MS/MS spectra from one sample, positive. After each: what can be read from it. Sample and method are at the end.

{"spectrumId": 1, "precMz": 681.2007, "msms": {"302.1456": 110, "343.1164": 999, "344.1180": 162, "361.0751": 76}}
C29H38NaO17+; most likely C29H38O17 as [M+Na]+. No structure assigned. Estimated probability 0.72. It comes off at 3.8 min.
Peaks:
  343.1164: C17H20NaO6+
  361.0751: C12H18NaO11+

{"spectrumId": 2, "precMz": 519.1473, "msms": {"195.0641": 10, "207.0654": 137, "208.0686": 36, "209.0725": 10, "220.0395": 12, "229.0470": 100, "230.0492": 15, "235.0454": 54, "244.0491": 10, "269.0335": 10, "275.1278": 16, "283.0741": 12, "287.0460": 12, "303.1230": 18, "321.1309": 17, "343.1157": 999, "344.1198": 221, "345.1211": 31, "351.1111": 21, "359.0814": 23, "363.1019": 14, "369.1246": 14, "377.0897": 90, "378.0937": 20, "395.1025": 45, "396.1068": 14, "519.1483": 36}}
[M+Na]+ of C23H28O12; probably mycophenolic acid acyl glucuronide, COc1c(C)c2c(c(O)c1CC=C(C)CCC(=O)OC1OC(C(=O)O)C(O)C(O)C1O)C(=O)OC2 or a near isomer. Estimated probability 0.73. It comes off at 3.8 min.
Peaks:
  207.0654: C11H11O4+
  229.0470: C11H10NaO4+
  235.0454: C8H11O8+
  343.1157: C17H20NaO6+
  519.1483: precursor
Possible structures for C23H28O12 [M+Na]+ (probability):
  mycophenolic acid acyl glucuronide, COc1c(C)c2c(c(O)c1CC=C(C)CCC(=O)OC1OC(C(=O)O)C(O)C(O)C1O)C(=O)OC2 0.73
  mycophenolic acid glucuronide, COc1c(C)c2c(c(OC3OC(C(=O)O)C(O)C(O)C3O)c1CC=C(C)CCC(=O)O)C(=O)OC2 0.11
  none of these 0.16

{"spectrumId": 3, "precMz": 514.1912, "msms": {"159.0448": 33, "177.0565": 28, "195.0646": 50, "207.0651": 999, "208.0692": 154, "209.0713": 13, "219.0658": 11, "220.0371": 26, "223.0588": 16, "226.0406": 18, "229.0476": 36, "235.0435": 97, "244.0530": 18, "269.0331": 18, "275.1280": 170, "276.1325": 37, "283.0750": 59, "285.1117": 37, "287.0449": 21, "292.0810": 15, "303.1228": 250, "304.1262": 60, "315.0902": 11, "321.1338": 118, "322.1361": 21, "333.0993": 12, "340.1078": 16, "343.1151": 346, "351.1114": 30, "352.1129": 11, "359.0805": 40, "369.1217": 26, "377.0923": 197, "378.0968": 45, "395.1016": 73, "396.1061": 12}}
Tentatively mycophenolic acid acyl glucuronide, COc1c(C)c2c(c(O)c1CC=C(C)CCC(=O)OC1OC(C(=O)O)C(O)C(O)C1O)C(=O)OC2 or a related isomer (C23H28O12, [M+NH4]+). Estimated probability 0.66. It comes off at 3.8 min.
Peaks:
  195.0646: C10H11O4+
  207.0651: C11H11O4+
  275.1280: C16H19O4+
  303.1228: C17H19O5+
  321.1338: C17H21O6+
Possible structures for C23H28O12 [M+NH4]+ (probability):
  mycophenolic acid acyl glucuronide, COc1c(C)c2c(c(O)c1CC=C(C)CCC(=O)OC1OC(C(=O)O)C(O)C(O)C1O)C(=O)OC2 0.66
  mycophenolic acid glucuronide, COc1c(C)c2c(c(OC3OC(C(=O)O)C(O)C(O)C3O)c1CC=C(C)CCC(=O)O)C(=O)OC2 0.14
  none of these 0.20

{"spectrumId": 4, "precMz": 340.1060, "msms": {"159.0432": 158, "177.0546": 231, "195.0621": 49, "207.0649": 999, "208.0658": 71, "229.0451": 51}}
Formula candidates: C14H19N3O5P+, score 0.09. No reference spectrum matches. It comes off at 4.9 min.

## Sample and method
Species: Homo sapiens
MS platform: impact
Study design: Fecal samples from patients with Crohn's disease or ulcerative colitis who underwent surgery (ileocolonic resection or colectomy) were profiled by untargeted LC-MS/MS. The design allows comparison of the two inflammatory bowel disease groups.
Clinical group: ulcerative colitis
Material: feces
Treatment: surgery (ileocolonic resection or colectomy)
Project: SEED Grants - IBD Fecal
